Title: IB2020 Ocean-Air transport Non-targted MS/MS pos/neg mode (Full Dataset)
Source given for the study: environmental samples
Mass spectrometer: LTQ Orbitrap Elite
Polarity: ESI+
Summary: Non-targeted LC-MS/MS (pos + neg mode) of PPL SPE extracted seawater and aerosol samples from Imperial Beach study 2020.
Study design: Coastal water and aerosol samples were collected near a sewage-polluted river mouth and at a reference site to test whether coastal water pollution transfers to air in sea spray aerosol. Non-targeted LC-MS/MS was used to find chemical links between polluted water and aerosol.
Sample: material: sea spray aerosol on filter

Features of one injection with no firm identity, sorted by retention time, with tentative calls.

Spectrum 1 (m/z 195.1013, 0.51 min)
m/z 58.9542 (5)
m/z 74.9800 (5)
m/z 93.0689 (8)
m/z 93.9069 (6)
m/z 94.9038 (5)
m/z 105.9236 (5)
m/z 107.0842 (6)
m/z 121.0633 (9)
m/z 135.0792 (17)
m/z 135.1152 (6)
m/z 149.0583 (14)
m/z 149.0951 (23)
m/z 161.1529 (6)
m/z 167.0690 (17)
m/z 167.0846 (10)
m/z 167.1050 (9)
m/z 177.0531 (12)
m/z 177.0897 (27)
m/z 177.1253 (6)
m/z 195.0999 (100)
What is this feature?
Likely formula C11H14O3 ([M+H]+, ion C11H15O3+). A better scan would help confirm this.
Peak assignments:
- m/z 195.0999 precursor
- m/z 177.0897 C11H13O2+ (H2O lost)
- m/z 167.1050 C10H15O2+ (CO lost)
- m/z 167.0690 C9H11O3+ (C2H4 lost)
- m/z 149.0951 C10H13O+ (CH2O2 lost)
- m/z 149.0583 C9H9O2+ (C2H6O lost)
- m/z 135.0792 C9H11O+ (C2H4O2 lost)
- m/z 121.0633 C8H9O+ (C3H6O2 lost)
- m/z 107.0842 C8H11+ (C3H4O3 lost)
- m/z 93.0689 C7H9+

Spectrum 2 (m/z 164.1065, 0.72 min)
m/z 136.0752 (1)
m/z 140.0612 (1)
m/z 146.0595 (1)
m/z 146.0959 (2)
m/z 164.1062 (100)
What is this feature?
Likely formula C10H13NO ([M+H]+, ion C10H14NO+).
Peak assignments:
- m/z 164.1062 precursor
- m/z 146.0959 C10H12N+ (H2O lost)
- m/z 136.0752 C8H10NO+ (C2H4 lost)

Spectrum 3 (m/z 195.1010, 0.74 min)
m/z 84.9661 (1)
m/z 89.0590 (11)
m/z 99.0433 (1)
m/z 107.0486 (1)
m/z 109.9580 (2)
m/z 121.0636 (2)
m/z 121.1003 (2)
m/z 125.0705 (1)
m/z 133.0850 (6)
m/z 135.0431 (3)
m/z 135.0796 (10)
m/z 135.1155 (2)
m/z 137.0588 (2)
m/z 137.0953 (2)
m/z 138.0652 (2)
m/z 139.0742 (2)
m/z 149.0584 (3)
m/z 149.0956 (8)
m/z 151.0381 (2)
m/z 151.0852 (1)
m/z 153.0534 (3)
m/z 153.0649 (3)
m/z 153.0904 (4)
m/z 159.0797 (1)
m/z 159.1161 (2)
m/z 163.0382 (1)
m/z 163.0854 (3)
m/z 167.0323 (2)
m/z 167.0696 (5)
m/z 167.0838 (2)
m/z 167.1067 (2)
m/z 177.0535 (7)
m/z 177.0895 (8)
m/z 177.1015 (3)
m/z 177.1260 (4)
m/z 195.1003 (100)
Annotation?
Likely formula C11H14O3 ([M+H]+, ion C11H15O3+).
Peak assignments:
- m/z 195.1003 precursor
- m/z 177.0895 C11H13O2+ (H2O lost)
- m/z 167.1067 C10H15O2+ (CO lost)
- m/z 167.0696 C9H11O3+ (C2H4 lost)
- m/z 159.0797 C11H11O+ (2 H2O lost)
- m/z 153.0904 C9H13O2+ (C2H2O lost)
- m/z 153.0534 C8H9O3+ (C3H6 lost)
- m/z 151.0381 C8H7O3+ (C3H8 lost)
- m/z 149.0956 C10H13O+ (CH2O2 lost)
- m/z 149.0584 C9H9O2+ (C2H6O lost)
- m/z 139.0742 C8H11O2+ (C3H4O lost)
- m/z 137.0953 C9H13O+ (C2H2O2 lost)
- m/z 137.0588 C8H9O2+ (C3H6O lost)
- m/z 135.0796 C9H11O+ (C2H4O2 lost)
- m/z 135.0431 C8H7O2+ (C3H8O lost)
- m/z 121.1003 C9H13+ (C2H2O3 lost)
- m/z 121.0636 C8H9O+ (C3H6O2 lost)
- m/z 107.0486 C7H7O+ (C4H8O2 lost)
- m/z 99.0433 C5H7O2+ (C6H8O lost)

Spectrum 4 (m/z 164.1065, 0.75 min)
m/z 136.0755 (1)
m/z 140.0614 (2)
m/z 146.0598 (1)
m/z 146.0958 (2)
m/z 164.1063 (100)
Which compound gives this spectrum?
Likely formula C10H13NO ([M+H]+, ion C10H14NO+).

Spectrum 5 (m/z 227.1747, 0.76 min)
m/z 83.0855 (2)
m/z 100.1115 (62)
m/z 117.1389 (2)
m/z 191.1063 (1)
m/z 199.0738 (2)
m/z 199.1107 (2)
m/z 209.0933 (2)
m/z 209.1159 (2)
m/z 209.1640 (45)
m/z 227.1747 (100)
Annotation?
[M+H]+ of C12H22N2O2; best candidate, uncertain: 1,8-diazacyclotetradecane-2,7-dione, O=C1CCCCC(=O)NCCCCCCN1.
Candidates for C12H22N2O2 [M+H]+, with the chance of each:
- 0.63 1,8-diazacyclotetradecane-2,7-dione, O=C1CCCCC(=O)NCCCCCCN1
- 0.37 something else
Peak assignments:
- m/z 227.1747 precursor
- m/z 209.1640 C12H21N2O+ (H2O lost)
- m/z 100.1115 C6H14N+

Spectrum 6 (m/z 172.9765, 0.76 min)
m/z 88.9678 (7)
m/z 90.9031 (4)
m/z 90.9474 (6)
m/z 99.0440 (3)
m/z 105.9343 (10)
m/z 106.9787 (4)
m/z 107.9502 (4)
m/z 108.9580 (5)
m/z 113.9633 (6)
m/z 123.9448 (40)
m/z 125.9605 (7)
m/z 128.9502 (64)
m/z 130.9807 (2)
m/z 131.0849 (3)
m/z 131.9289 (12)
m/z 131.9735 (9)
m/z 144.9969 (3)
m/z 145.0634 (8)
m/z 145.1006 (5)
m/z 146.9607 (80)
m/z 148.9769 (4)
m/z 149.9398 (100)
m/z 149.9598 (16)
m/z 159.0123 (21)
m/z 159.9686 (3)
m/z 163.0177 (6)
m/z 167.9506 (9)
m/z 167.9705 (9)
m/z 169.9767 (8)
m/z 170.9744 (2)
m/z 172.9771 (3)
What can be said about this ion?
Reads as inorganic or metal-containing ion.

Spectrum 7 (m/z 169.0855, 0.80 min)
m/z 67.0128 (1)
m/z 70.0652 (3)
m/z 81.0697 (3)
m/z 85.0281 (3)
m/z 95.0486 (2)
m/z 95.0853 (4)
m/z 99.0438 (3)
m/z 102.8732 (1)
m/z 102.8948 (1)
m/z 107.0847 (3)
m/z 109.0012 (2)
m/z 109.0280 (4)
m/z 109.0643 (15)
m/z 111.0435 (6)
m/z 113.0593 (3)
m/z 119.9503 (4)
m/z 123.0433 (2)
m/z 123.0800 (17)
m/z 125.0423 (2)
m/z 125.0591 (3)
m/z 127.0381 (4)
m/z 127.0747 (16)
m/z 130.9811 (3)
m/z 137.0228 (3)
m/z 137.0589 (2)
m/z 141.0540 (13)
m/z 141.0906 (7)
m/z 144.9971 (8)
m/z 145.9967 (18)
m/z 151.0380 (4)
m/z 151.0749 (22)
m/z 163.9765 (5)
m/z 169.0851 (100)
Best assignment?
Mass differences fit H2O to 151.0749, C2H2O to 127.0747, CH2O2 to 123.0800, C2H4O2 to 109.0643. Fragments with one fitting formula: 151.0749 C9H11O2+, 141.0906 C8H13O2+, 141.0540 C7H9O3+, 137.0589 C8H9O2+, 127.0747 C7H11O2+, 127.0381 C6H7O3+, 125.0591 C7H9O2+, 123.0800 C8H11O+, 123.0433 C7H7O2+, 113.0593 C6H9O2+, 111.0435 C6H7O2+, 109.0643 C7H9O+, 109.0280 C6H5O2+, 107.0847 C8H11+, 99.0438 C5H7O2+, 95.0853 C7H11+, 95.0486 C6H7O+, 85.0281 C4H5O2+, 81.0697 C6H9+.

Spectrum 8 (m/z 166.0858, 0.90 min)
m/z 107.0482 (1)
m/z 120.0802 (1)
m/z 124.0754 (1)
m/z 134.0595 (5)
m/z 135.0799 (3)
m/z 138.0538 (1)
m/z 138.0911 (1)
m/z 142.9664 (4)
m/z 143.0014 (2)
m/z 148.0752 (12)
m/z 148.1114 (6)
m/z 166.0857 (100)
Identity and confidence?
Likely formula C9H11NO2 ([M+H]+, ion C9H12NO2+).
Peak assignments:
- m/z 166.0857 precursor
- m/z 148.0752 C9H10NO+ (H2O lost)
- m/z 138.0911 C8H12NO+ (CO lost)
- m/z 138.0538 C7H8NO2+ (C2H4 lost)
- m/z 134.0595 C8H8NO+ (CH4O lost)
- m/z 124.0754 C7H10NO+ (C2H2O lost)
- m/z 120.0802 C8H10N+ (CH2O2 lost)
- m/z 107.0482 C7H7O+ (C2H5NO lost)

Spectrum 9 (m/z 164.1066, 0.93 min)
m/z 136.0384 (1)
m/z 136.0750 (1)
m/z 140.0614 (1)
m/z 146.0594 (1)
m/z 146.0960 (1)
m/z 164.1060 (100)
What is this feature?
Likely formula C10H13NO ([M+H]+, ion C10H14NO+).

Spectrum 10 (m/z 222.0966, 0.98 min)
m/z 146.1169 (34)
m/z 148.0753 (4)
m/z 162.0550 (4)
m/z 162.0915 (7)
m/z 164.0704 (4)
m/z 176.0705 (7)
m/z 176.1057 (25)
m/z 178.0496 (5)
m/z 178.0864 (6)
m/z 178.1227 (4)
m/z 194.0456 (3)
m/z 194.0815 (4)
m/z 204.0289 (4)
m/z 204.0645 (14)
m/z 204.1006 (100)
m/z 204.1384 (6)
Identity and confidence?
Ion formula probably C8H16NO6+. Another ion of the same compound would help confirm this.

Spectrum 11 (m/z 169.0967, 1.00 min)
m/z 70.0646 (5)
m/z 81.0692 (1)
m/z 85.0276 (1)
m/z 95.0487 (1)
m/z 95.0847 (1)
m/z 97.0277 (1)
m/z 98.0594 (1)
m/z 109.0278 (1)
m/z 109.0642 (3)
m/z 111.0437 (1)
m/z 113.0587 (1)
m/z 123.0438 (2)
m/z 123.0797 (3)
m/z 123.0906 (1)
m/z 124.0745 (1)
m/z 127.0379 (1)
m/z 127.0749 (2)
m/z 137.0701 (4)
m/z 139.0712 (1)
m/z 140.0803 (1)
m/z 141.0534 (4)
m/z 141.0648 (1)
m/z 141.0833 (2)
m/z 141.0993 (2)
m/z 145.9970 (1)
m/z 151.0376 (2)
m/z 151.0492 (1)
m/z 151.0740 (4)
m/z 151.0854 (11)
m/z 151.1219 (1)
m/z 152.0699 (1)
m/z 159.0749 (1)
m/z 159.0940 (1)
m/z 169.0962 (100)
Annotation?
Ion formula probably C8H13N2O2+.
Peak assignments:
- m/z 169.0962 precursor
- m/z 152.0699 C8H10NO2+ (NH3 lost)
- m/z 151.0854 C8H11N2O+ (H2O lost)
- m/z 141.0648 C6H9N2O2+ (C2H4 lost)
- m/z 137.0701 C7H9N2O+ (CH4O lost)
- m/z 127.0749 C7H11O2+ (CH2N2 lost)
- m/z 124.0745 C7H10NO+ (CH3NO lost)
- m/z 123.0906 C7H11N2+ (CH2O2 lost)
- m/z 123.0438 C7H7O2+ (CH6N2 lost)
- m/z 113.0587 C6H9O2+ (C2H4N2 lost)
- m/z 111.0437 C6H7O2+ (C2H6N2 lost)
- m/z 109.0642 C7H9O+ (CH4N2O lost)
- m/z 109.0278 C6H5O2+ (C2H8N2 lost)
- m/z 98.0594 C5H8NO+ (C3H5NO lost)
- m/z 97.0277 C5H5O2+ (C3H8N2 lost)
- m/z 95.0847 C7H11+ (CH2N2O2 lost)
- m/z 95.0487 C6H7O+ (C2H6N2O lost)
- m/z 85.0276 C4H5O2+ (C4H8N2 lost)
- m/z 81.0692 C6H9+ (C2H4N2O2 lost)
- m/z 70.0646 C4H8N+ (C4H5NO2 lost)

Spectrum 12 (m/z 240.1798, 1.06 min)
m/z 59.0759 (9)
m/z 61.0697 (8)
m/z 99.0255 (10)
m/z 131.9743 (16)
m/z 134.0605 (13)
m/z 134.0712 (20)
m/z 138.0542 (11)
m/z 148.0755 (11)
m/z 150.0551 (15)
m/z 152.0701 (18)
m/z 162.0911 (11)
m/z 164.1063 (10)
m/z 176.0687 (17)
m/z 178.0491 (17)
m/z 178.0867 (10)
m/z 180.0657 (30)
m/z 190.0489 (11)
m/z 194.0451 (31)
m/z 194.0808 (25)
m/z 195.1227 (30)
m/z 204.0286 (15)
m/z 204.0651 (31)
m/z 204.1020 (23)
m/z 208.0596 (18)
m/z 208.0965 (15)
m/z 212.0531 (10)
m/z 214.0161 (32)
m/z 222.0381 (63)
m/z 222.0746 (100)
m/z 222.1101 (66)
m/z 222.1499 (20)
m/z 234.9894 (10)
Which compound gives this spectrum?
Composition C10H26NO5+; not identified further. A better scan would help confirm this.

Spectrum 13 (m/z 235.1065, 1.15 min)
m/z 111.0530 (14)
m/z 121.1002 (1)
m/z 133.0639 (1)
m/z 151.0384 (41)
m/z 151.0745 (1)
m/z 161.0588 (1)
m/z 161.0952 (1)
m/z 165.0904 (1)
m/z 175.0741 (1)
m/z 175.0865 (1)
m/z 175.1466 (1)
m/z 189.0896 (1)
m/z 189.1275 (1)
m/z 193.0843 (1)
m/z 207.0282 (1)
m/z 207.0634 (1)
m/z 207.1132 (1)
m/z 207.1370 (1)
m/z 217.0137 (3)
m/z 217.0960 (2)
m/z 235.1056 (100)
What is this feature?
Likely formula C12H14N2O3 ([M+H]+, ion C12H15N2O3+). A better scan would help confirm this.
Peak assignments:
- m/z 235.1056 precursor
- m/z 217.0960 C12H13N2O2+ (H2O lost)
- m/z 151.0384 C8H7O3+ (C4H8N2 lost)

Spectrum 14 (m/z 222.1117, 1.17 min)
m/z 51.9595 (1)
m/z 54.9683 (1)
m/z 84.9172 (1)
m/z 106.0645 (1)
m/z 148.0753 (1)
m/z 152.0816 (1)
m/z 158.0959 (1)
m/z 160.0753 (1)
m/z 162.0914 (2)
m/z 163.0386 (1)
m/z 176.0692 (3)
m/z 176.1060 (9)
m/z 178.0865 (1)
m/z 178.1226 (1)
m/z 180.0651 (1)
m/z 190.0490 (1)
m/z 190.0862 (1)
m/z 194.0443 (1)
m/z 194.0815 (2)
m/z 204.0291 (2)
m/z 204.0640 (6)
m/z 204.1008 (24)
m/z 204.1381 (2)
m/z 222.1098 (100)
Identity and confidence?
Candidate ion formulas, none certain: C12H16NO3+ 0.94. The first would be C12H15NO3 as [M+H]+. If C12H16NO3+: peaks explained: 204.1008 C12H14NO2+, 180.0651 C9H10NO3+, 178.1226 C11H16NO+, 176.1060 C11H14NO+, 176.0692 C10H10NO2+, 162.0914 C10H12NO+, 160.0753 C10H10NO+, 148.0753 C9H10NO+. Mass differences fit H2O to 204.1008, CH2O2 to 176.1060, C2H6O to 176.0692.

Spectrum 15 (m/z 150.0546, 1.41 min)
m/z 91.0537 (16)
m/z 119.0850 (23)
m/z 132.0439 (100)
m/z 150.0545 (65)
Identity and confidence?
Candidate ion formulas, none certain: C8H8NO2+ 0.89. If C8H8NO2+: fragments: 132.0439 C8H6NO+, 91.0537 C7H7+. Mass differences fit H2O to 132.0439.

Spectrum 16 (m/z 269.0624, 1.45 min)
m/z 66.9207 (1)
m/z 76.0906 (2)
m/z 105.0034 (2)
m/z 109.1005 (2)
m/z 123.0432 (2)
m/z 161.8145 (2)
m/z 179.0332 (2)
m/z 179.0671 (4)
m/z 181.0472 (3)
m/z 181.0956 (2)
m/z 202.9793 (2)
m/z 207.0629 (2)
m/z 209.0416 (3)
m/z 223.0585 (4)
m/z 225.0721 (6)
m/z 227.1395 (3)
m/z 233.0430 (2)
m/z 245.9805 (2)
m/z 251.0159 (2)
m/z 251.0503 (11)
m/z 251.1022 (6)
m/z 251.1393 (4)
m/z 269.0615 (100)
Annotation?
Composition C10H14NaO7+; not identified further. A better scan would help confirm this.
